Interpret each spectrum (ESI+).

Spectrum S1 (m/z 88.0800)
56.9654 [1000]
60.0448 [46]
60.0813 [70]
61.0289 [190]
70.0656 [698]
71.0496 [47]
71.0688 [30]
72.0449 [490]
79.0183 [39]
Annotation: Unknown. Elutes at 2.1 min.

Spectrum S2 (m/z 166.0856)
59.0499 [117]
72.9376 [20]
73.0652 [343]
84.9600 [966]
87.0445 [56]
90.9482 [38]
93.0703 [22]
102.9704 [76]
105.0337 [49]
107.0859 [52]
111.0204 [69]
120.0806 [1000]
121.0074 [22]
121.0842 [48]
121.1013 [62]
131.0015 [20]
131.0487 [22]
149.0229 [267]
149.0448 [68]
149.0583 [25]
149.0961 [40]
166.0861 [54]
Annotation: Likely Phenylalanine, NC(Cc1ccccc1)C(=O)O (C9H11NO2, [M+H]+). (p = 0.86). Elutes at 2.1 min.
Possible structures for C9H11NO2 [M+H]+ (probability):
- Phenylalanine, NC(Cc1ccccc1)C(=O)O: 0.86
- none of these: 0.14
Assigned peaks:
- 166.0861 = C9H12NO2+ precursor
- 120.0806 = C8H10N+ phenylalanine immonium
- 107.0859 = C8H11+ loss of CHNO2
- 105.0337 = C7H5O+ loss of C2H7NO
- 87.0445 = C4H7O2+ loss of C5H5N
- 73.0652 = C4H9O+ loss of C5H3NO
- 59.0499 = C3H7O+ loss of C6H5NO

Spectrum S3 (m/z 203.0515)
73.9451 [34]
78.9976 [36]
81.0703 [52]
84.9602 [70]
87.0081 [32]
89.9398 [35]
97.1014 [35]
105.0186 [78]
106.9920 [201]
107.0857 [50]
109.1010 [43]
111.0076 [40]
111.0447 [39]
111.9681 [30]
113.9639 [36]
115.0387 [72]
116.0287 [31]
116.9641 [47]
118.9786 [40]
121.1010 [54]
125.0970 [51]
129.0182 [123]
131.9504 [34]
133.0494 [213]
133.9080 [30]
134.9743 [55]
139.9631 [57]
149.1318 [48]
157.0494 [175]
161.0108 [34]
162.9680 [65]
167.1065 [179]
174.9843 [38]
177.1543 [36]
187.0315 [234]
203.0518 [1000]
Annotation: Reads as calcium adduct ion (CaC6H15N2OS+). (p = 0.58). Elutes at 2.1 min.

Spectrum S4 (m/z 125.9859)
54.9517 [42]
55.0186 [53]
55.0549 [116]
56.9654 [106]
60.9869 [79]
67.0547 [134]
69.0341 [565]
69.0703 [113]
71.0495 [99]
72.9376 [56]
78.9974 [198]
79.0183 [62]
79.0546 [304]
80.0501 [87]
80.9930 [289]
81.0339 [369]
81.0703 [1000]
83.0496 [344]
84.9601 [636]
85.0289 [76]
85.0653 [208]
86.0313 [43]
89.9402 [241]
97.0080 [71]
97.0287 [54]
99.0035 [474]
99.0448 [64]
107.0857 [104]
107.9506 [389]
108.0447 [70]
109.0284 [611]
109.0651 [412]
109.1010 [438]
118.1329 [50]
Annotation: By mass alone: 79.0183 C5H3O+. Elutes at 2.1 min.

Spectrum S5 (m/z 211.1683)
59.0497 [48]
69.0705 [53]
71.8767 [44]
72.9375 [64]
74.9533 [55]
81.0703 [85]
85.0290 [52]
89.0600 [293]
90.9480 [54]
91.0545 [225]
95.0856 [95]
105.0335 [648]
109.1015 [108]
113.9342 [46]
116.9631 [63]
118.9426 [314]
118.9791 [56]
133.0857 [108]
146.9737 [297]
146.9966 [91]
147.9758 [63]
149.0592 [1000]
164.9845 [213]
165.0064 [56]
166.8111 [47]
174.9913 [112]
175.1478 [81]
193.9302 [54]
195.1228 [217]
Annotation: C13H23O2+; most likely C13H22O2 as [M+H]+. No structure assigned. Some main peaks are unassigned, so the spectrum may be mixed. Elutes at 2.1 min.

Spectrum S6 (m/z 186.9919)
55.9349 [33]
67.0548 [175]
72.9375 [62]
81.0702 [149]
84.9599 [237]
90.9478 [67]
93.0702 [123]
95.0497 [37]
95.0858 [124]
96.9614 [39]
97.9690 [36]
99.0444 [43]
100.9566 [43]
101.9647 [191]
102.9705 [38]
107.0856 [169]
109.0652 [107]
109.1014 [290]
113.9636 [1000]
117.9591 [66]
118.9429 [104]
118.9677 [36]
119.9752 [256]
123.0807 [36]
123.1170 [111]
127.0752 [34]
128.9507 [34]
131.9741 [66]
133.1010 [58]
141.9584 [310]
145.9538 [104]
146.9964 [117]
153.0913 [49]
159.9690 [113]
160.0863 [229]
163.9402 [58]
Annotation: Likely inorganic or metal-containing ion. (p = 0.80). Elutes at 2.2 min.

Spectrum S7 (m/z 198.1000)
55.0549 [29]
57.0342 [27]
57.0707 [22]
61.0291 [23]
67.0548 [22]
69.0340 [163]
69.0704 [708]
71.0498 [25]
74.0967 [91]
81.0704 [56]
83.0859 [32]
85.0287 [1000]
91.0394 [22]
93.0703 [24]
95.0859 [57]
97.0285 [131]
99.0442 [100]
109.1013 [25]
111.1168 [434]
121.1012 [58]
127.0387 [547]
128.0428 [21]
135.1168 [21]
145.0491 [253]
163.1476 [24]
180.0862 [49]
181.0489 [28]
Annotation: By mass alone: 121.1012 C9H13+, 95.0859 C7H11+, 81.0704 C6H9+, 74.0967 C4H12N+, 69.0704 C5H9+. Elutes at 2.1 min.

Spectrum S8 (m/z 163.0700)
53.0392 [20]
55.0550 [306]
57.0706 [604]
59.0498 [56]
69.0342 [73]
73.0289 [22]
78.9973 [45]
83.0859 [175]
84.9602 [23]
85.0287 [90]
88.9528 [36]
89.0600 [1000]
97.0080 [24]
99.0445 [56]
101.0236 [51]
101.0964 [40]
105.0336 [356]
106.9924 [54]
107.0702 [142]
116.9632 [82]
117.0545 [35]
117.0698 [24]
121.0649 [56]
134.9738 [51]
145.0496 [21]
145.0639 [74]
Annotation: By mass alone: 107.0702 C4H11O3+, 101.0236 C4H5O3+, 89.0600 C4H9O2+, 85.0287 C4H5O2+, 59.0498 C3H7O+. Elutes at 2.1 min.

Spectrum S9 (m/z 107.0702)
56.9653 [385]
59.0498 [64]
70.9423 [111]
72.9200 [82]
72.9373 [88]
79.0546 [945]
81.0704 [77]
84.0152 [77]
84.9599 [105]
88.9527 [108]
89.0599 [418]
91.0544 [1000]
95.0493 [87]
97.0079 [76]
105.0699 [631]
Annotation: C4H11O3+; most likely C4H10O3 as [M+H]+. No structure assigned. Some main peaks are unassigned, so the spectrum may be mixed. Elutes at 2.1 min.

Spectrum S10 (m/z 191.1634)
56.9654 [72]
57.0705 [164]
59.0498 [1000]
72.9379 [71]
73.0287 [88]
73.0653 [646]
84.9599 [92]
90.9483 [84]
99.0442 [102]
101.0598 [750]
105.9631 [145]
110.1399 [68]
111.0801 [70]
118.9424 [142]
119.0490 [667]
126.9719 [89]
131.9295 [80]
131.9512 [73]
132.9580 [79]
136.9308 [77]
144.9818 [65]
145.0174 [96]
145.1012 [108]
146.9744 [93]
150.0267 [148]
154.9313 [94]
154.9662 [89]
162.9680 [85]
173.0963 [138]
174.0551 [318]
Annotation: Best ion formula, uncertain: C10H23O3+. (p = 0.74). Elutes at 2.1 min.
Assigned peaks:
- 111.0801 = C7H11O+ loss of C3H12O2
- 101.0598 = C5H9O2+ loss of C5H14O
- 73.0653 = C4H9O+ loss of C6H14O2
- 73.0287 = C3H5O2+ loss of C7H18O
- 59.0498 = C3H7O+ loss of C7H16O2
- 57.0705 = C4H9+ loss of C6H14O3

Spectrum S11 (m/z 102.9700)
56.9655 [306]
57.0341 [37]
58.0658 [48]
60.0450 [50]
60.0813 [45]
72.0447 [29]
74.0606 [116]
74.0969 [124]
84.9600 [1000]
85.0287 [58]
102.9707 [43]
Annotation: Precursor loses H2O to 84.9600, CH2O2 to 56.9655. Elutes at 2.1 min.

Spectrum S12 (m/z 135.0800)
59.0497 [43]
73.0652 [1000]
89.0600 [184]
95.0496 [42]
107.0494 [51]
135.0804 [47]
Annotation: The ion is C9H11O+. Elutes at 2.1 min.

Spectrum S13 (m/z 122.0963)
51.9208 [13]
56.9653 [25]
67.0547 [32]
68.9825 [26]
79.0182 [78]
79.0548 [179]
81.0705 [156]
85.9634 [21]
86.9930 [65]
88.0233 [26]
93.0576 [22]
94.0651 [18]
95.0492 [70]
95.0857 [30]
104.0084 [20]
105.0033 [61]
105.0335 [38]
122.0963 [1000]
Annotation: The ion is C8H12N+. Elutes at 2.2 min.

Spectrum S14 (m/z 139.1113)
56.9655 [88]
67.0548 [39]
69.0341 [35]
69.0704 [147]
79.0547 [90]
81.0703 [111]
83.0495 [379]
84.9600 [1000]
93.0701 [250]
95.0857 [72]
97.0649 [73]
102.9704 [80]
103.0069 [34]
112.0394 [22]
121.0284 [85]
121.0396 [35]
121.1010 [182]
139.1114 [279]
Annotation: The ion is C9H15O+. (p = 1.00). Elutes at 2.1 min.
Possible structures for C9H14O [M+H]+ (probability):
- Trans,cis-2,6-Nonadienal, CCC=CCCC=CC=O: 0.14
- 7-methyloct-6-en-1-yn-3-ol, C#CC(O)CCC=C(C)C: 0.05
- CC(C)C1C=CC(=O)CC1: 0.05
- none of these: 0.76
Assigned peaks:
- 139.1114 = C9H15O+ precursor
- 121.1010 = C9H13+ loss of H2O
- 97.0649 = C6H9O+ loss of C3H6
- 95.0857 = C7H11+ loss of C2H4O
- 93.0701 = C7H9+ loss of C2H6O
- 83.0495 = C5H7O+ loss of C4H8
- 81.0703 = C6H9+ loss of C3H6O
- 79.0547 = C6H7+ loss of C3H8O
- 69.0704 = C5H9+ loss of C4H6O

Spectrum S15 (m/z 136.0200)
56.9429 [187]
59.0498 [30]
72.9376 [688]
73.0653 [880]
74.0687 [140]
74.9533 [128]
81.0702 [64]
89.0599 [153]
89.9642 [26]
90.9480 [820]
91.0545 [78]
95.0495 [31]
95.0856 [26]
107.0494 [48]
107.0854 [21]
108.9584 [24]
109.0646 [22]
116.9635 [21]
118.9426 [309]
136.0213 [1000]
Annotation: Not annotated. Elutes at 2.1 min.

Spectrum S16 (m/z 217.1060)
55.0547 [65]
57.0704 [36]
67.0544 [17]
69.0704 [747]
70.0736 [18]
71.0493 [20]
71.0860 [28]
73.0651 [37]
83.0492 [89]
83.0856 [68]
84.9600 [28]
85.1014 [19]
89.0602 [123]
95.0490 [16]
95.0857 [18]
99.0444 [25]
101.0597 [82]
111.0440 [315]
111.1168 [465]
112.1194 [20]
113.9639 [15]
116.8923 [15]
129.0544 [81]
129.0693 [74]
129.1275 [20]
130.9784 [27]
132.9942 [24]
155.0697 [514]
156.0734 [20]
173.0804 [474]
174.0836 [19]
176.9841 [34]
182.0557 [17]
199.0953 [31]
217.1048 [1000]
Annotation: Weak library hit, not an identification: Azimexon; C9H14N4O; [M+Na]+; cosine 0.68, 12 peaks. Formula candidates: C10H17O5+ (93% of fragment height); C9H14N4NaO+ (59% of fragment height). The first would be C10H16O5 as [M+H]+. Under C10H17O5+: fragment formulas: 199.0953 C10H15O4+, 173.0804 C8H13O4+, 155.0697 C8H11O3+, 129.0544 C6H9O3+, 111.1168 C8H15+, 111.0440 C6H7O2+, 101.0597 C5H9O2+, 89.0602 C4H9O2+, 83.0856 C6H11+, 83.0492 C5H7O+, 73.0651 C4H9O+, 69.0704 C5H9+, 57.0704 C4H9+, 55.0547 C4H7+. Elutes at 2.2 min.

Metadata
Listed for the study as a whole: Bacteria, Fungi
Instrument: Q Exactive Plus
Study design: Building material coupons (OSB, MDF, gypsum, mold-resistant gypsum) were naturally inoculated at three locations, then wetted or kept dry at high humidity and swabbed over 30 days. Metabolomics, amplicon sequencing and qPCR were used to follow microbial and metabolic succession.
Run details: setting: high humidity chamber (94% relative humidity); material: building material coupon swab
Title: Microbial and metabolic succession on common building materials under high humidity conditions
